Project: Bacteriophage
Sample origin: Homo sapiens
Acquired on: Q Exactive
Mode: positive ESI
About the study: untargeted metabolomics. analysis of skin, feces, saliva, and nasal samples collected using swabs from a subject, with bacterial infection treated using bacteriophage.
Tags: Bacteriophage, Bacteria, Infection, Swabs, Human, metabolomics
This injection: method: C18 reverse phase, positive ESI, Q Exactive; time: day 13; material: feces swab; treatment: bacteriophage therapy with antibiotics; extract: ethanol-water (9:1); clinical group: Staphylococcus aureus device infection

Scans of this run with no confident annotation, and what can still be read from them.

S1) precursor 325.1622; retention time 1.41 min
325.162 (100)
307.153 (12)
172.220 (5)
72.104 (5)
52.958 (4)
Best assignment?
Tentative composition C15H26NaO6+.

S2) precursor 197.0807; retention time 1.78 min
151.039 (100) <C8H7O3+>
179.070 (33) <C10H11O3+>
125.060 (27) <C7H9O2+>
73.029 (26) <C3H5O2+>
197.081 (14) <precursor>
151.075 (6) <C9H11O2+>
137.060 (4)
149.060 (3)
137.096 (3)
151.112 (3)
179.106 (2)
111.044 (2)
99.044 (2)
109.065 (2)
182.058 (2)
95.049 (2)
55.018 (2)
109.101 (1)
141.054 (1)
95.085 (1)
161.097 (1)
110.036 (1)
139.075 (1)
69.070 (1)
81.070 (1)
Identity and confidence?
Tentatively beta-Hydroxypropiovanillone, COc1cc(C(=O)CCO)ccc1O (C10H12O4, [M+H]+). Class: Organooxygen compounds.
Structure candidates for C10H12O4 [M+H]+, most likely first: beta-Hydroxypropiovanillone, COc1cc(C(=O)CCO)ccc1O: 58% | 3-hydroxy-1-(3-hydroxy-4-methoxyphenyl)propan-1-one, COc1ccc(C(=O)CCO)cc1O: 3% | other: 39%

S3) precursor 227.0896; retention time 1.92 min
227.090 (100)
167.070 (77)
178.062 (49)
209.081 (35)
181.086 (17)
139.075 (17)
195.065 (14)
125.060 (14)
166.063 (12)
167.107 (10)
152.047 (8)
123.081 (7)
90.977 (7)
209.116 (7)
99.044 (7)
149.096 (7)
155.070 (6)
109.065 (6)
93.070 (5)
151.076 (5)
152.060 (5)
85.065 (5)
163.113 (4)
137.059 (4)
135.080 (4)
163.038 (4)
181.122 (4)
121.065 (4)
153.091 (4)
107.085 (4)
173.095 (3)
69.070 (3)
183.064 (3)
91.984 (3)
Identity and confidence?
By mass alone: 167.070 C9H11O3+, 155.070 C8H11O3+, 149.096 C10H13O+, 125.060 C7H9O2+, 123.081 C8H11O+, 121.065 C8H9O+, 99.044 C5H7O2+, 93.070 C7H9+, 85.065 C5H9O+. No confident formula. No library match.

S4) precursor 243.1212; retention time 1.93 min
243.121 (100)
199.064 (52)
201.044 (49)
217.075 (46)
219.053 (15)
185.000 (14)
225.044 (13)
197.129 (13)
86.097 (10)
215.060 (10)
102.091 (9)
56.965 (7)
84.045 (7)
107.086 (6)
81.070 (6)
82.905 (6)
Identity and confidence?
By mass alone: 102.091 C5H12NO+, 86.097 C5H12N+, 81.070 C6H9+. No confident formula. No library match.

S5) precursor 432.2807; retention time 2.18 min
87.044 (100) <C4H7O2+>
131.070 (20) <C6H11O3+>
89.060 (19) <C4H9O2+>
175.096 (17) <C8H15O4+>
133.086 (16) <C6H13O3+>
113.060 (13) <C6H9O2+>
351.201 (8) <C16H31O8+>
432.281 (7) <precursor>
73.065 (6) <C4H9O+>
221.832 (5)
57.972 (5)
201.828 (5)
Annotation?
Likely Nonaethylene glycol, OCCOCCOCCOCCOCCOCCOCCOCCOCCO (C18H38O10, [M+NH4]+). Class: Organooxygen compounds.
Structure candidates for C18H38O10 [M+NH4]+, most likely first: Nonaethylene glycol, OCCOCCOCCOCCOCCOCCOCCOCCOCCO: 77% | other: 23%

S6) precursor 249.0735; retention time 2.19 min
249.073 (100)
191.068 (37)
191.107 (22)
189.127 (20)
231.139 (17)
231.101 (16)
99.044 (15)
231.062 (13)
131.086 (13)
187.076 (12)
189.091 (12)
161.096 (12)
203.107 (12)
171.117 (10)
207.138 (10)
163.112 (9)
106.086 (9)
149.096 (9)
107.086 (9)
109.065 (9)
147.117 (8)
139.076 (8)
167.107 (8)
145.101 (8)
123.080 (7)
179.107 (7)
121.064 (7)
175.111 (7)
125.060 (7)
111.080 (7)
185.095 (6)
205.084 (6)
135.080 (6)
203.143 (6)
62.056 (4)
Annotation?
Ion formula C11H14NaO5+; adduct and structure open. Another ion of the same compound would help confirm this.

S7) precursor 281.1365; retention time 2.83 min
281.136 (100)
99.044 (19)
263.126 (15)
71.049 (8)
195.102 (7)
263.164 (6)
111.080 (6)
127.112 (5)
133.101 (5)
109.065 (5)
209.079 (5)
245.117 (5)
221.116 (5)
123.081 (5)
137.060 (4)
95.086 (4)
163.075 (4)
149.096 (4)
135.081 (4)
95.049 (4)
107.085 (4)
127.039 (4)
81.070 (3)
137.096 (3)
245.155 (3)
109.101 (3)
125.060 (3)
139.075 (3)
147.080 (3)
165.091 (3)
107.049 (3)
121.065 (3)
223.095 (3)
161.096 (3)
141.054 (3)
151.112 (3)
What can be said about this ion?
Losses from the precursor: H2O to 263.126, C2H4O2 to 221.116. By mass alone: 161.096 C11H13O+, 151.112 C10H15O+, 147.080 C10H11O+, 137.096 C9H13O+, 133.101 C10H13+, 127.112 C8H15O+, 127.039 C6H7O3+, 125.060 C7H9O2+, 123.081 C8H11O+, 121.065 C8H9O+, 111.080 C7H11O+, 109.101 C8H13+, 109.065 C7H9O+, 107.085 C8H11+, 99.044 C5H7O2+, 95.086 C7H11+, 95.049 C6H7O+, 81.070 C6H9+, 71.049 C4H7O+. Formula candidates: C13H22NaO5+ (91% of fragment height). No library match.

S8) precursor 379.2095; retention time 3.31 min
379.209 (100) <precursor>
209.117 (24) <C12H17O3+>
263.125 (8) <C13H20NaO4+>
321.168 (6) <C16H26NaO5+>
183.138 (5) <C11H19O2+>
361.162 (4)
71.050 (4) <C4H7O+>
121.101 (4) <C9H13+>
125.060 (4) <C7H9O2+>
361.238 (3)
93.070 (3) <C7H9+>
99.044 (3) <C5H7O2+>
279.156 (3)
135.080 (3) <C9H11O+>
197.117 (3) <C11H17O3+>
123.081 (3) <C8H11O+>
149.096 (3) <C10H13O+>
95.086 (3) <C7H11+>
127.112 (3) <C8H15O+>
361.199 (3) <C19H30NaO5+>
249.146 (3) <C13H22NaO3+>
305.136 (2) <C15H22NaO5+>
97.065 (2) <C6H9O+>
163.112 (2) <C11H15O+>
99.080 (2) <C6H11O+>
191.107 (2) <C12H15O2+>
127.075 (2) <C7H11O2+>
149.060 (2) <C9H9O2+>
145.101 (2) <C11H13+>
135.117 (2) <C10H15+>
121.064 (2) <C8H9O+>
125.096 (2) <C8H13O+>
119.086 (2) <C9H11+>
111.081 (2) <C7H11O+>
81.070 (2) <C6H9+>
151.075 (2) <C9H11O2+>
Best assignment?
Tentative composition C19H32NaO6+. This scan alone may not settle the call.

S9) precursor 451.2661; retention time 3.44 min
335.147 (100) <C16H24NaO6+>
309.132 (56) <C14H22NaO6+>
335.184 (49) <C17H28NaO5+>
235.094 (46) <C11H16NaO4+>
433.258 (41) <C23H38NaO6+>
251.126 (30) <C12H20NaO4+>
393.228 (30)
251.087 (29)
393.184 (26)
293.137 (25) <C14H22NaO5+>
125.096 (22) <C8H13O+>
123.042 (18) <C5H8NaO2+>
99.044 (18) <C5H7O2+>
191.105 (16) <C10H16NaO2+>
295.151 (14)
249.146 (14) <C13H22NaO3+>
195.098 (13) <C9H16NaO3+>
161.096 (13) <C11H13O+>
207.100 (13) <C10H16NaO3+>
279.156 (13)
163.111 (12) <C11H15O+>
277.142 (11) <C14H22NaO4+>
Best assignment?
Tentative composition C23H40NaO7+. This scan alone may not settle the call.

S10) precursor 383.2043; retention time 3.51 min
383.204 (100) <precursor>
99.044 (48) <C5H7O2+>
123.041 (40) <C5H8NaO2+>
71.050 (20) <C4H7O+>
211.145 (10)
365.194 (10) <C18H30NaO6+>
247.085 (9)
125.096 (8) <C8H13O+>
95.085 (8) <C7H11+>
81.070 (7) <C6H9+>
111.080 (7) <C7H11O+>
279.157 (7) <C14H24NaO4+>
229.077 (6)
259.121 (6)
83.049 (6) <C5H7O+>
97.065 (6) <C6H9O+>
165.090 (5) <C10H13O2+>
167.068 (5) <C7H12NaO3+>
355.140 (5)
365.144 (5)
347.192 (5)
151.112 (5) <C10H15O+>
67.055 (5) <C5H7+>
55.055 (4) <C4H7+>
99.081 (4) <C6H11O+>
191.106 (4) <C12H15O2+>
380.203 (4)
167.107 (4) <C10H15O2+>
137.059 (4)
127.112 (4) <C8H15O+>
267.124 (4)
121.102 (4) <C9H13+>
95.049 (4) <C6H7O+>
Which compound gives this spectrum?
Tentative composition C18H32NaO7+.

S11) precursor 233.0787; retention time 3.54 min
233.079 (100) <precursor>
215.071 (10)
173.133 (10)
145.101 (9)
215.143 (8)
175.112 (7)
105.070 (7) <C8H9+>
145.065 (7) <C10H9O+>
159.116 (6)
107.086 (6) <C8H11+>
81.070 (5) <C6H9+>
95.085 (5) <C7H11+>
173.096 (5)
133.101 (5)
131.086 (5) <C10H11+>
119.086 (4) <C9H11+>
93.070 (4) <C7H9+>
197.133 (4)
147.117 (4)
187.075 (4)
187.112 (4)
187.148 (4)
147.080 (4) <C10H11O+>
135.080 (3) <C9H11O+>
123.080 (3) <C8H11O+>
121.101 (3) <C9H13+>
121.065 (3) <C8H9O+>
162.067 (3) <C10H10O2+•>
191.107 (3)
109.065 (3) <C7H9O+>
157.101 (2)
187.027 (2)
149.096 (2) <C10H13O+>
215.107 (2)
95.049 (2) <C6H7O+>
175.076 (2) <C11H11O2+>
What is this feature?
Tentative composition C11H14NaO4+. This scan alone may not settle the call.

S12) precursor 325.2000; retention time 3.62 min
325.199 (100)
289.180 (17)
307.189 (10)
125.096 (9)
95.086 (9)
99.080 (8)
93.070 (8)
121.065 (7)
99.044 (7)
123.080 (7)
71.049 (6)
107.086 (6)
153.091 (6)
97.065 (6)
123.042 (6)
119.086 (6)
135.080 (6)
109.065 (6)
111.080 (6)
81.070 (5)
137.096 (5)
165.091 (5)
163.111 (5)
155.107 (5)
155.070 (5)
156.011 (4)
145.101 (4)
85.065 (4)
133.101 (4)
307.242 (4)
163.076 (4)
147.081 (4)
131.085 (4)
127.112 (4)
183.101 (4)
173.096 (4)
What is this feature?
Losses from the precursor: H2O to 307.189, 2 H2O to 289.180. By mass alone: 163.111 C11H15O+, 155.107 C9H15O2+, 155.070 C8H11O3+, 153.091 C9H13O2+, 145.101 C11H13+, 137.096 C9H13O+, 135.080 C9H11O+, 133.101 C10H13+, 131.085 C10H11+, 127.112 C8H15O+, 125.096 C8H13O+, 123.080 C8H11O+, 121.065 C8H9O+, 119.086 C9H11+, 111.080 C7H11O+, 109.065 C7H9O+, 107.086 C8H11+, 99.080 C6H11O+, 99.044 C5H7O2+, 97.065 C6H9O+, 95.086 C7H11+, 93.070 C7H9+, 85.065 C5H9O+, 81.070 C6H9+, 71.049 C4H7O+. No confident formula. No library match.

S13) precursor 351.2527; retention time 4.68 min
259.206 (100) <C18H27O+>
351.254 (71) <precursor>
147.117 (52) <C11H15+>
135.117 (47) <C10H15+>
161.132 (39) <C12H17+>
133.101 (39) <C10H13+>
93.070 (37) <C7H9+>
241.195 (37) <C18H25+>
121.101 (36) <C9H13+>
107.086 (33) <C8H11+>
119.086 (32) <C9H11+>
149.133 (30) <C11H17+>
95.085 (28) <C7H11+>
81.070 (26) <C6H9+>
105.070 (24) <C8H9+>
145.101 (21) <C11H13+>
159.117 (21) <C12H15+>
67.055 (21) <C5H7+>
79.054 (20) <C6H7+>
175.148 (19) <C13H19+>
185.132 (18) <C14H17+>
109.101 (17) <C8H13+>
277.216 (15) <C18H29O2+>
171.117 (15) <C13H15+>
131.086 (15) <C10H11+>
91.054 (15) <C7H7+>
173.133 (13) <C13H17+>
333.243 (11) <C21H33O3+>
163.148 (10) <C12H19+>
333.203 (10)
199.148 (10)
231.210 (8)
157.101 (8) <C12H13+>
83.086 (7) <C6H11+>
99.081 (7) <C6H11O+>
69.070 (6) <C5H9+>
Which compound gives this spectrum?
Likely formula C21H34O4 ([M+H]+, ion C21H35O4+).

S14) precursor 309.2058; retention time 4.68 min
309.206 (100) <precursor>
291.196 (71) <C18H27O3+>
81.070 (19) <C6H9+>
71.086 (18) <C5H11+>
99.080 (16) <C6H11O+>
95.086 (14) <C7H11+>
123.080 (14) <C8H11O+>
273.185 (13) <C18H25O2+>
125.096 (13) <C8H13O+>
93.070 (12) <C7H9+>
107.085 (11) <C8H11+>
263.200 (10) <C17H27O2+>
67.055 (10) <C5H7+>
109.101 (10) <C8H13+>
193.122 (9) <C12H17O2+>
167.107 (9) <C10H15O2+>
55.055 (9) <C4H7+>
83.086 (9) <C6H11+>
119.086 (9) <C9H11+>
57.070 (8) <C4H9+>
123.044 (8) <C7H7O2+>
97.101 (8) <C7H13+>
79.054 (8) <C6H7+>
133.101 (8) <C10H13+>
69.070 (8) <C5H9+>
105.070 (7) <C8H9+>
245.190 (7) <C17H25O+>
55.018 (7) <C3H3O+>
147.117 (7) <C11H15+>
109.065 (7) <C7H9O+>
137.060 (7) <C8H9O2+>
139.111 (6) <C9H15O+>
121.101 (6) <C9H13+>
179.107 (6) <C11H15O2+>
151.112 (6) <C10H15O+>
291.230 (6)
Which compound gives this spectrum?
Tentatively the lipid FA 18:4;O2 (C18H28O4, [M+H]+).

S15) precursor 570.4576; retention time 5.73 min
89.060 (100) <C4H9O2+>
133.086 (66) <C6H13O3+>
57.070 (49) <C4H9+>
71.086 (46) <C5H11+>
85.101 (34) <C6H13+>
177.112 (21) <C8H17O4+>
371.228 (7) <C16H35O9+>
553.431 (7) <C29H61O9+>
99.117 (6) <C7H15+>
113.133 (5) <C8H17+>
73.065 (5) <C4H9O+>
117.091 (5) <C6H13O2+>
87.044 (5) <C4H7O2+>
69.070 (5) <C5H9+>
111.117 (4) <C8H15+>
221.139 (4)
97.101 (3)
315.289 (3)
83.086 (3)
127.148 (3)
283.175 (2)
125.133 (2)
327.202 (2)
107.070 (2)
131.070 (2)
239.149 (2)
271.263 (2)
570.462 (1) <precursor>
161.118 (1)
Identity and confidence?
[M+NH4]+ of C29H60O9; a weak lead is CCCCCCCCCCCCCOCCOCCOCCOCCOCCOCCOCCOCCO or something close to it. Class: Organooxygen compounds.
Structure candidates for C29H60O9 [M+NH4]+, most likely first: CCCCCCCCCCCCCOCCOCCOCCOCCOCCOCCOCCOCCO: 41% | CC(C)CCCCCCCCCCOCCOCCOCCOCCOCCOCCOCCOCCO: 10% | other: 49%

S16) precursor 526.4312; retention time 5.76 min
89.060 (100)
133.086 (69)
57.070 (52) <C4H9+>
71.086 (51) <C5H11+>
85.101 (35) <C6H13+>
177.112 (19)
327.202 (12) <C14H31O8+>
509.405 (10) <C27H57O8+>
99.117 (5) <C7H15+>
69.070 (5) <C5H9+>
113.133 (5) <C8H17+>
117.091 (4) <C6H13O2+>
221.139 (4)
87.044 (4)
83.086 (4)
97.101 (3)
111.117 (3)
73.065 (3)
315.289 (3)
125.133 (3)
283.175 (2)
127.148 (2)
239.149 (2)
271.264 (2)
107.070 (2)
131.070 (1)
Best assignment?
[M+NH4]+ of C27H56O8; a weak lead is CCCCCCCCCCCCCOCCOCCOCCOCCOCCOCCOCCO or something close to it. Class: Organooxygen compounds.
Structure candidates for C27H56O8 [M+NH4]+, most likely first: CCCCCCCCCCCCCOCCOCCOCCOCCOCCOCCOCCO: 69% | CC(C)CCCCCCCCCCOCCOCCOCCOCCOCCOCCOCCO: 4% | other: 27%
